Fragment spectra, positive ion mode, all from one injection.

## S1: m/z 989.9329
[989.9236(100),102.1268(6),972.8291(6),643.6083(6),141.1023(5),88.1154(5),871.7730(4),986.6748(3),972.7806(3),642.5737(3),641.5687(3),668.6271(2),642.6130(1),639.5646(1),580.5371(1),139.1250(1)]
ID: Tentative composition C63H122NO6+. The selected precursor is its M+1 isotope peak. Retention 654 s.

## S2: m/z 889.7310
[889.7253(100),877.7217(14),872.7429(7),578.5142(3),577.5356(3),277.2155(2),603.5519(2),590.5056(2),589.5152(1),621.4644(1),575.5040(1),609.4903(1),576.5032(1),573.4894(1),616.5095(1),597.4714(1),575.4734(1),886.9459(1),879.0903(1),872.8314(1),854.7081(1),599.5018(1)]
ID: Tentative composition C56H98NaO6+. Retention 612 s.

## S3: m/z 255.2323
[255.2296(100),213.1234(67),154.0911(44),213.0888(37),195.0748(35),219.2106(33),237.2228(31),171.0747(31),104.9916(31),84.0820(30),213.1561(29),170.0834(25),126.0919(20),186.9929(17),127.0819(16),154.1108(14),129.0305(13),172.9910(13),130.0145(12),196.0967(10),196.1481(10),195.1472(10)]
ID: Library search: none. Formula: undetermined. Mass differences fit H2O to 237.2228, 2 H2O to 219.2106. Retention 756 s.

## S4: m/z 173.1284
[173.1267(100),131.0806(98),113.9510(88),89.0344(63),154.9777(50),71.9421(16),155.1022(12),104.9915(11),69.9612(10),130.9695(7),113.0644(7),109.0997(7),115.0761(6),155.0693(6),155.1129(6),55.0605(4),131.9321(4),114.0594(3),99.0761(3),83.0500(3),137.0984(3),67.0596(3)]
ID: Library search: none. Formula: undetermined. Mass differences fit C3H6 to 131.0806. By mass alone: 131.0806 C5H11N2O2+, 115.0761 C6H11O2+. Retention 701 s.

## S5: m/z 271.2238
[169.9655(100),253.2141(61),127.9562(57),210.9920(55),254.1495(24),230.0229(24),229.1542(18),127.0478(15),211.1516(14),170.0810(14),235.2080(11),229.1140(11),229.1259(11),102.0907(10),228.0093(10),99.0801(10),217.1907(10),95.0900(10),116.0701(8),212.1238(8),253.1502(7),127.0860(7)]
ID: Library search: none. Formula: undetermined. Mass differences fit H2O to 253.2141. Retention 881 s.

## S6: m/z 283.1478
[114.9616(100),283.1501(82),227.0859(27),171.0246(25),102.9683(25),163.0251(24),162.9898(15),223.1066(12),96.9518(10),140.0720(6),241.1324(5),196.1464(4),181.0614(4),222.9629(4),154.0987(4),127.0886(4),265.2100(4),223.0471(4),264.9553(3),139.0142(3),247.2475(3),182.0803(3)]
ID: Tentative composition C12H28O3PS+. Likely class: Organic phosphoric acids and derivatives. (p = 0.63). Retention 955 s.

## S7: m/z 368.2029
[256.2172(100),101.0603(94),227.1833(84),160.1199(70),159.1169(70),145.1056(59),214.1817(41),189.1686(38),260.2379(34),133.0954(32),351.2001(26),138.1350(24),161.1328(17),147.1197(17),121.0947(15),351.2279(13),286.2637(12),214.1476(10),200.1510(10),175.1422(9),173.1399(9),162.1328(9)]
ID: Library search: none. Formula: undetermined. Mass differences fit C2H8NO4P to 227.1833. By mass alone: 161.1328 C12H17+, 159.1169 C12H15+, 101.0603 C5H9O2+. Retention 634 s.

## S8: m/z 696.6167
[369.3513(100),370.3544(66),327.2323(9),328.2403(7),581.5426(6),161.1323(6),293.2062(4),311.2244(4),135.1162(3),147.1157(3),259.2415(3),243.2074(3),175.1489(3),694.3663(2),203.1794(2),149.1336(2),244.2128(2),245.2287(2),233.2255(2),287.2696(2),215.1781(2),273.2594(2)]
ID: Tentative composition C42H82NO6+. Retention 548 s.

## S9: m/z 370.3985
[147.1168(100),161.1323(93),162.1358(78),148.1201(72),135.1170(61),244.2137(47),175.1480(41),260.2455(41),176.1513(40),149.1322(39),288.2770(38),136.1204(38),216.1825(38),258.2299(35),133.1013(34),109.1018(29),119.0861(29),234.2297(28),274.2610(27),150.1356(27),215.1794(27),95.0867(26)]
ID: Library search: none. Formula: undetermined. By mass alone: 161.1323 C12H17+, 147.1168 C11H15+, 135.1170 C10H15+. Retention 642 s.

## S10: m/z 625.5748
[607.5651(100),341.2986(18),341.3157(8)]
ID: Tentative composition C39H77O5+. Retention 532 s.

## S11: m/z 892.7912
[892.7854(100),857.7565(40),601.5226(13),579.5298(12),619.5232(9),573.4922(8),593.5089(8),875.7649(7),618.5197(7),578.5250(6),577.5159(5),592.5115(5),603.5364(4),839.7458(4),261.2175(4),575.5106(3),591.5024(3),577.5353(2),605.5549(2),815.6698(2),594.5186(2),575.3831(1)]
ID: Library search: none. Formula: undetermined. Mass differences fit NH3 to 875.7649, H2O + NH3 to 857.7565. Retention 572 s.

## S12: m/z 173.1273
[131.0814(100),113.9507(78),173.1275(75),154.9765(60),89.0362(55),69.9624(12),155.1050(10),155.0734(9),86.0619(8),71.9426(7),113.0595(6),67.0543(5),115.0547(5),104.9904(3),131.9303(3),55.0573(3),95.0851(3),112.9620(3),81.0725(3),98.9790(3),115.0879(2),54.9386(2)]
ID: Tentative composition C8H17N2O2+. Retention 825 s.

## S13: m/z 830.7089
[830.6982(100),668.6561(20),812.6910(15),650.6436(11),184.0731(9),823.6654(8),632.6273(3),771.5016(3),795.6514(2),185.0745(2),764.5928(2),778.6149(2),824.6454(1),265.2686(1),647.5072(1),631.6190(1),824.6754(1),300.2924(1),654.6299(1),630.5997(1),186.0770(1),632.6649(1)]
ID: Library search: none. Formula: undetermined. Mass differences fit C6H10O5 to 668.6561, C6H12O6 to 650.6436. Retention 490 s.

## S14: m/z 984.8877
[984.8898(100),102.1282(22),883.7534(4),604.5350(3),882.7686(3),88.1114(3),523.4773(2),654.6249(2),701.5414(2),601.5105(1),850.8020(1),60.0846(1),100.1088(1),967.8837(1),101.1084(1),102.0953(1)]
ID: Tentative composition C63H116NO6+. The selected precursor is its M+2 isotope peak. (p = 0.54). Retention 631 s.

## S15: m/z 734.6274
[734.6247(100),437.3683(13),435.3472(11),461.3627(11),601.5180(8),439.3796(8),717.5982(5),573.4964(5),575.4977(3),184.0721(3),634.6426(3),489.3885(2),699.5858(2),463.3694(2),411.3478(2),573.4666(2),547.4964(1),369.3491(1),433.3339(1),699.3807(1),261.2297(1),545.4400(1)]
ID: Ion formula C45H84NO6+; adduct and structure open. Likely class: Glycerolipids. (p = 0.98). Retention 543 s.

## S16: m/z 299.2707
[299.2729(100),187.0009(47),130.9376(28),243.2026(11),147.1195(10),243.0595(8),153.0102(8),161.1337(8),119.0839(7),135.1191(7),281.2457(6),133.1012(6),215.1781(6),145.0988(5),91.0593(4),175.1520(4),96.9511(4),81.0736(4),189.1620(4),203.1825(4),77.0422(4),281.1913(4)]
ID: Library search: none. Formula: undetermined. Retention 657 s.

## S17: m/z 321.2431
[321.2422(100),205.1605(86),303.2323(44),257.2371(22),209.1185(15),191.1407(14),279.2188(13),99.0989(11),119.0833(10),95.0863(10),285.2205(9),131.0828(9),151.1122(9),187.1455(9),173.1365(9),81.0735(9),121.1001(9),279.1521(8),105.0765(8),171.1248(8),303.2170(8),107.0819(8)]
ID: Ion formula C20H33O3+; adduct and structure open. Retention 577 s.

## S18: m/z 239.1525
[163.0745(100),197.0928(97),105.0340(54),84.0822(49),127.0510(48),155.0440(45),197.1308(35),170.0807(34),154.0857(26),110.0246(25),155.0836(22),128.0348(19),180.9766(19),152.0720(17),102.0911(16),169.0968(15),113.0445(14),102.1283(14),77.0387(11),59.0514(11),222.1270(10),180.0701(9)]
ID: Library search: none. Formula: undetermined. By mass alone: 110.0246 C5H4NO2+, 102.1283 C6H16N+, 77.0387 C6H5+. Retention 949 s.

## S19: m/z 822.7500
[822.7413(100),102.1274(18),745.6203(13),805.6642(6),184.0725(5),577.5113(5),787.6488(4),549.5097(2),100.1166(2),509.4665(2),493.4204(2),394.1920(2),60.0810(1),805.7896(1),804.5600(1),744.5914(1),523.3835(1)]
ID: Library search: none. Formula: undetermined. By mass alone: 102.1274 C6H16N+, 60.0810 C3H10N+. Retention 571 s.

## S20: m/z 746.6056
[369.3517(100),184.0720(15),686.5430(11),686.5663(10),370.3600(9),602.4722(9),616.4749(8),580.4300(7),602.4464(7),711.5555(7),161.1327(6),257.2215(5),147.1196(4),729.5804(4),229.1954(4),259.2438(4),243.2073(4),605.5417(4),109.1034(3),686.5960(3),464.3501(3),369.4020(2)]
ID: Probably CE 22:6;O2, C49H76O4, as [M+NH4]+. (p = 0.76). Retention 525 s.

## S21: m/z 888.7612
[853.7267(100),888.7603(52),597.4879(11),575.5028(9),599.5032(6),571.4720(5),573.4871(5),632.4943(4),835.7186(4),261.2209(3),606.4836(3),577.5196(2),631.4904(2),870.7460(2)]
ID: Ion C55H102NO7+, likely [M+NH4]+ of C55H98O7; structure open. Likely class: Glycerolipids. (p = 0.98). Retention 538 s.

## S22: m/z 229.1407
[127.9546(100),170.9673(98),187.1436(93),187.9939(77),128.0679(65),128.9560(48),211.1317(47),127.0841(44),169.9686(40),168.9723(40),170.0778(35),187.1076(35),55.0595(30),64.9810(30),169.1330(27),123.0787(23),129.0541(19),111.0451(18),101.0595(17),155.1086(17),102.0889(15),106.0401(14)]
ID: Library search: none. Formula: undetermined. Retention 925 s.

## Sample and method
Organism: Homo sapiens
Material: plasma
Dataset: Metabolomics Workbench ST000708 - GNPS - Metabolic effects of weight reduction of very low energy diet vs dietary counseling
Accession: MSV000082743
